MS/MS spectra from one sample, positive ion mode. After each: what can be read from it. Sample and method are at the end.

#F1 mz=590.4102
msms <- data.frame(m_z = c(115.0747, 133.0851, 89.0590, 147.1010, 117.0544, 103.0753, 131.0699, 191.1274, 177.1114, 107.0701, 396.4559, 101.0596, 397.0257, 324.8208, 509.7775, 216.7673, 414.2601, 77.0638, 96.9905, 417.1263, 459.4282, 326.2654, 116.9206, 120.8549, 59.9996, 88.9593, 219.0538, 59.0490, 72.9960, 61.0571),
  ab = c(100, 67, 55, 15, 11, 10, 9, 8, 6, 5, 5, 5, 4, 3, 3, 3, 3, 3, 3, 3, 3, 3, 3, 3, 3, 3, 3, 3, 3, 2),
  annotation = c("C6H11O2+", "C6H13O3+", "C4H9O2+", "C7H15O3+", "C5H9O3+", "C5H11O2+", "C6H11O3+", "C9H19O4+", "C8H17O4+", "C4H11O3+", NA, "C5H9O2+", NA, NA, NA, NA, NA, NA, NA, NA, NA, NA, NA, NA, NA, NA, NA, NA, NA, NA))
Result: Tentative composition C27H60NO12+. Class: Organooxygen compounds. Retention 347 s.

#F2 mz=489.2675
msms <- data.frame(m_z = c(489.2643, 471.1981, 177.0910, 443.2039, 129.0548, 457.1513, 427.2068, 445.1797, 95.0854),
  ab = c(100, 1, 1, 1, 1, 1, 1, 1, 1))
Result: Tentative composition C22H42NaO10+. Another ion of the same compound would help confirm this. Retention 377 s.

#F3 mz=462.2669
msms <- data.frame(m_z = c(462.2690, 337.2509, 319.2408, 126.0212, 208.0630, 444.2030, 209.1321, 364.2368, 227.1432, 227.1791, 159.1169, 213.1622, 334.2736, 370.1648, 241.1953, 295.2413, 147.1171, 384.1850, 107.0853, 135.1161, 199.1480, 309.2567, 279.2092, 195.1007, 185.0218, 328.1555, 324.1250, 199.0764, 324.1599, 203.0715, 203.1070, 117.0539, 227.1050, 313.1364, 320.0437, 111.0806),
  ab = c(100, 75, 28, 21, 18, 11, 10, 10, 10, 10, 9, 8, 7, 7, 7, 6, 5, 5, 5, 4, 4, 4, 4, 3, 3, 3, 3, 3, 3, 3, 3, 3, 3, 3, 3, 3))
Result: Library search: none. No formula scored well. By mass alone: 135.1161 C10H15+, 107.0853 C8H11+. Retention 374 s.

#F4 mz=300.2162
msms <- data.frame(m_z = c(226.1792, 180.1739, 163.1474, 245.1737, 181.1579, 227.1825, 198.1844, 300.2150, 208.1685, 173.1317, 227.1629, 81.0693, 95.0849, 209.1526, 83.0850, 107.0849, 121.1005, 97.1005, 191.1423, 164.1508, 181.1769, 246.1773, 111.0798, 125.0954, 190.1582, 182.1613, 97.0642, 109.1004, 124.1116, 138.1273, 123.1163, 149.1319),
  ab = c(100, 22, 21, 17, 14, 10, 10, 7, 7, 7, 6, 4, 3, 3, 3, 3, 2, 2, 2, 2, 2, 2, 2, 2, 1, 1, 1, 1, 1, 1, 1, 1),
  annotation = c("C13H24NO2+ (C3H6O2 lost)", "C12H22N+", "C12H19+", "C13H25O4+ (C3H5N lost)", "C12H21O+", NA, "C12H24NO+", "C16H30NO4+ precursor", "C13H22NO+ (C3H8O3 lost)", "C13H17+", "C13H23O3+ (C3H7NO lost)", NA, NA, NA, NA, NA, NA, NA, NA, NA, NA, NA, NA, NA, NA, NA, NA, NA, NA, NA, NA, NA))
Result: Likely formula C16H29NO4 ([M+H]+, ion C16H30NO4+). Retention 357 s.

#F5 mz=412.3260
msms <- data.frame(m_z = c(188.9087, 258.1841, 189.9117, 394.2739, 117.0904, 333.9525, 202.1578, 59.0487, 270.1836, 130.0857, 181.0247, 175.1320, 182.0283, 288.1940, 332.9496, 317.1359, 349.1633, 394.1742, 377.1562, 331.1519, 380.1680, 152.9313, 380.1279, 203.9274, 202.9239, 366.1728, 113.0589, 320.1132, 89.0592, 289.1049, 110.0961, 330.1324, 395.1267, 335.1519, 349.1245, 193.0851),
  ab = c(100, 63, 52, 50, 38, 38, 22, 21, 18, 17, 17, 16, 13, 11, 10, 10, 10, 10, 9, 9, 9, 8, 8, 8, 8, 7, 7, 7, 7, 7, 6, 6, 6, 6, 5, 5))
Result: The ion is C20H46NO7+. A better scan would help confirm this. Retention 349 s.

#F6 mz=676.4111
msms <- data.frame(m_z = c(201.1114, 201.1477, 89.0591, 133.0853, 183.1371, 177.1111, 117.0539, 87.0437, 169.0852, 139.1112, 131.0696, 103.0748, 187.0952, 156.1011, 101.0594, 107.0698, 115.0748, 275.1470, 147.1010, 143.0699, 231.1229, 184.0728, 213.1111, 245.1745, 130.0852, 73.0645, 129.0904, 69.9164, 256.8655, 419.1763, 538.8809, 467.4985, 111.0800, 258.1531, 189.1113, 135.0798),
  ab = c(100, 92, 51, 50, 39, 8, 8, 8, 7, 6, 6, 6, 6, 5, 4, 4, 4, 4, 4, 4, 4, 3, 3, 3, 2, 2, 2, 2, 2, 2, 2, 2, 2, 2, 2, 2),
  annotation = c("C10H17O4+", "C11H21O3+", "C4H9O2+", "C6H13O3+", "C11H19O2+", "C8H17O4+", "C5H9O3+", "C4H7O2+", "C9H13O3+", "C9H15O+", "C6H11O3+", "C5H11O2+", "C9H15O4+", "C8H14NO2+", "C5H9O2+", NA, NA, NA, NA, NA, NA, NA, NA, NA, NA, NA, NA, NA, NA, NA, NA, NA, NA, NA, NA, NA))
Result: Likely formula C30H58O15 ([M+NH4]+, ion C30H62NO15+). A better scan would help confirm this. Retention 377 s.
Ranked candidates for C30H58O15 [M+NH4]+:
- COC(=O)CCCCCC(=O)OCCOCCOCCOCCOCCOCCOCCOCCOCCOCCOCCO (in silico), p=11%
- O=C(O)CCCCCCC(=O)OCCOCCOCCOCCOCCOCCOCCOCCOCCOCCOCCO (in silico), p=3%
- none of these, p=86%

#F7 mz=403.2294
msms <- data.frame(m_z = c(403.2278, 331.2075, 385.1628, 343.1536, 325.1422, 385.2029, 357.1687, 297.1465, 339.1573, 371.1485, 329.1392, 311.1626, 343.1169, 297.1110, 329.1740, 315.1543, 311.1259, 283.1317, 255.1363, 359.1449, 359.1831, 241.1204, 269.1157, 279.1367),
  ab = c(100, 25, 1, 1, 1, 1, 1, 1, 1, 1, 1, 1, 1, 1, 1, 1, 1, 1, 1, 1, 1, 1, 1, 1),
  annotation = c("C18H36NaO8+ precursor", "C15H32NaO6+ (C3H4O2 lost)", NA, NA, NA, NA, NA, NA, NA, NA, NA, NA, NA, NA, NA, NA, NA, NA, NA, NA, NA, NA, NA, NA))
Result: The ion is C18H36NaO8+. A better scan would help confirm this. Retention 348 s.

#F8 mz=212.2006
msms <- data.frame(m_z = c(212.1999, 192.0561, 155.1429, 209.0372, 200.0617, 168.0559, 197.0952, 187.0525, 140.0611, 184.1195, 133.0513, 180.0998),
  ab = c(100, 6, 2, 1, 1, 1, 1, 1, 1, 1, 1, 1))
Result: Tentative composition C13H26NO+. The call may need more than this one scan. Retention 375 s.

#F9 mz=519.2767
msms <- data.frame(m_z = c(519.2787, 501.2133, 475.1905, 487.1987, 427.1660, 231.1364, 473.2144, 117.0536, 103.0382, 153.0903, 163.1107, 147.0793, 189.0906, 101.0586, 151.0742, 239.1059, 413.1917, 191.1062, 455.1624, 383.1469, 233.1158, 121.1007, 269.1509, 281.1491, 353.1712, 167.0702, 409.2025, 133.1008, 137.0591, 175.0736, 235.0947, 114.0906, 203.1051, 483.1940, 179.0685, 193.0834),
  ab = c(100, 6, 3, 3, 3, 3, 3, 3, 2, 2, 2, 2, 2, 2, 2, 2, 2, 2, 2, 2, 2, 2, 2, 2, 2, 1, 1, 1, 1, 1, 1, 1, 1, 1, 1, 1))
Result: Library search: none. No formula scored well. By mass alone: 163.1107 C11H15O+, 153.0903 C9H13O2+, 147.0793 C10H11O+, 137.0591 C8H9O2+, 133.1008 C10H13+, 121.1007 C9H13+, 117.0536 C5H9O3+, 114.0906 C6H12NO+, 103.0382 C4H7O3+. Retention 352 s.

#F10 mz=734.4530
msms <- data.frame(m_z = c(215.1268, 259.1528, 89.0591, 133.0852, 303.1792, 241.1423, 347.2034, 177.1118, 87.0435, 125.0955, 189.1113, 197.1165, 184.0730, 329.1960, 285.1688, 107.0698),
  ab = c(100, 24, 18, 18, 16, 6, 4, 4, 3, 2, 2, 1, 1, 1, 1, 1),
  annotation = c("C11H19O4+", "C13H23O5+", "C4H9O2+", "C6H13O3+", "C15H27O6+", "C13H21O4+", NA, NA, NA, NA, NA, NA, NA, NA, NA, NA))
Result: Likely formula C33H64O16 ([M+NH4]+, ion C33H68NO16+). Retention 375 s.

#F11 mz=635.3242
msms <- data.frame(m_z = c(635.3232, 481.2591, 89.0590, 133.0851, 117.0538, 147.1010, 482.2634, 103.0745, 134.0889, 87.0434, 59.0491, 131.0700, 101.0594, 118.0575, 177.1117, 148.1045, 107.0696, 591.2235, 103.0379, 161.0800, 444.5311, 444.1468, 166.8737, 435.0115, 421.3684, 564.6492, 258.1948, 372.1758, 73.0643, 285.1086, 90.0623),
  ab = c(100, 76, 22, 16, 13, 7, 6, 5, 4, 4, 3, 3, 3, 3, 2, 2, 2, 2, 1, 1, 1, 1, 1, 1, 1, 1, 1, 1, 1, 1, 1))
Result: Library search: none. No formula scored well. By mass alone: 147.1010 C7H15O3+, 133.0851 C6H13O3+, 117.0538 C5H9O3+, 103.0745 C5H11O2+, 89.0590 C4H9O2+. Retention 347 s.

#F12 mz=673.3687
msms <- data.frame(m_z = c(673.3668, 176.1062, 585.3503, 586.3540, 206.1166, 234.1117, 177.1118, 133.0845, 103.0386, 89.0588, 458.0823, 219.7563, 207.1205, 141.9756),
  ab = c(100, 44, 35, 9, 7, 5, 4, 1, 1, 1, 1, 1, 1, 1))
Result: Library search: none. Candidate ion formulas, none certain: C36H53N2O10+ (score 0.32, explains 84%). Retention 359 s.

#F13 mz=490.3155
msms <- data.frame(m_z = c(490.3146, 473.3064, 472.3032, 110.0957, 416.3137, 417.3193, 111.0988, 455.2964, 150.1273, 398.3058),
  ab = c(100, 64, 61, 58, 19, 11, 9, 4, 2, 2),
  annotation = c("C28H44NO6+ precursor", NA, "C28H42NO5+ (H2O lost)", "C7H12N+", "C26H42NO3+ (C2H2O3 lost)", NA, NA, NA, NA, NA))
Result: Tentative composition C28H44NO6+. Retention 369 s.
Ranked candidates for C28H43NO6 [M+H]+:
- Borrelidin, CC1CC(C)CC(C)C(O)C(C#N)=CC=CCC(C2CCCC2C(=O)O)OC(=O)CC(O)C(C)C1, p=18%
- none of these, p=82%

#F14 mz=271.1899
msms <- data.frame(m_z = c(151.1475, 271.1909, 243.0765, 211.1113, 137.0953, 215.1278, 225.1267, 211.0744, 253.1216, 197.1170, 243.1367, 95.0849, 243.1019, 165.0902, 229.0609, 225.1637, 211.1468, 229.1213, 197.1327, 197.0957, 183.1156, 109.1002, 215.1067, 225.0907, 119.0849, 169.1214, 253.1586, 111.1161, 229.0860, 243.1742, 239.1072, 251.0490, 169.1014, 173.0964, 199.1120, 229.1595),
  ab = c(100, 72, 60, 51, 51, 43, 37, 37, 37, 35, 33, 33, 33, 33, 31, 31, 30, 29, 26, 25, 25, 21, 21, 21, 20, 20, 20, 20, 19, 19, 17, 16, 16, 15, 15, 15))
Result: Tentative composition C15H27O4+. Retention 368 s.

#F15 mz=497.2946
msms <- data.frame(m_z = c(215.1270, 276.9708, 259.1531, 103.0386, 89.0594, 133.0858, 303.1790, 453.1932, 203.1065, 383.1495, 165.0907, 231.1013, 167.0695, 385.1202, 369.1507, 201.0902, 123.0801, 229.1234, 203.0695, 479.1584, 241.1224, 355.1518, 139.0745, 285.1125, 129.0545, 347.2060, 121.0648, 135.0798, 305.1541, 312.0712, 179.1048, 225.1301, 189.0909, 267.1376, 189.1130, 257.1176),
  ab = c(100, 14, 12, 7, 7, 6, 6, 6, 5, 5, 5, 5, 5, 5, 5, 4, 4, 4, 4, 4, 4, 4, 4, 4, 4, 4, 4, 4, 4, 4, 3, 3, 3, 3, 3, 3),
  annotation = c("C11H19O4+", NA, "C13H23O5+", "C4H7O3+", "C4H9O2+", "C6H13O3+", "C15H27O6+", NA, "C13H15O2+", NA, "C10H13O2+", "C14H15O3+", "C9H11O3+", NA, NA, "C13H13O2+", "C8H11O+", NA, "C12H11O3+", NA, NA, NA, NA, NA, NA, NA, NA, NA, NA, NA, NA, NA, NA, NA, NA, NA))
Result: Likely formula C23H44O11 ([M+H]+, ion C23H45O11+). A better scan would help confirm this. Retention 351 s.
Ranked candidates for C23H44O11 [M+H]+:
- C#CCOCCOCCOCCOCCOCCOCCOCCOCCOCCOCCO, p=20%
- none of these, p=80%

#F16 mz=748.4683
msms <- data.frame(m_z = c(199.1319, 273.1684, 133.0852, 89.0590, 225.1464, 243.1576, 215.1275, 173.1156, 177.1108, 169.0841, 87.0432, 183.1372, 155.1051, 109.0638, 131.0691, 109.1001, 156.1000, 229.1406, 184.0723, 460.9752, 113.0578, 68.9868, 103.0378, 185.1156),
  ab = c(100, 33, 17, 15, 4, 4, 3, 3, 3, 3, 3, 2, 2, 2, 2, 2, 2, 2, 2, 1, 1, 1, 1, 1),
  annotation = c("C11H19O3+", "C14H25O5+", "C6H13O3+", "C4H9O2+", NA, "C13H23O4+", NA, NA, NA, NA, NA, NA, NA, NA, NA, NA, NA, NA, NA, NA, NA, NA, NA, NA))
Result: Tentative composition C34H70NO16+. The call may need more than this one scan. Retention 373 s.

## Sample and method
Source given for the study: environmental samples
Mass spectrometer: LTQ Orbitrap Elite
Study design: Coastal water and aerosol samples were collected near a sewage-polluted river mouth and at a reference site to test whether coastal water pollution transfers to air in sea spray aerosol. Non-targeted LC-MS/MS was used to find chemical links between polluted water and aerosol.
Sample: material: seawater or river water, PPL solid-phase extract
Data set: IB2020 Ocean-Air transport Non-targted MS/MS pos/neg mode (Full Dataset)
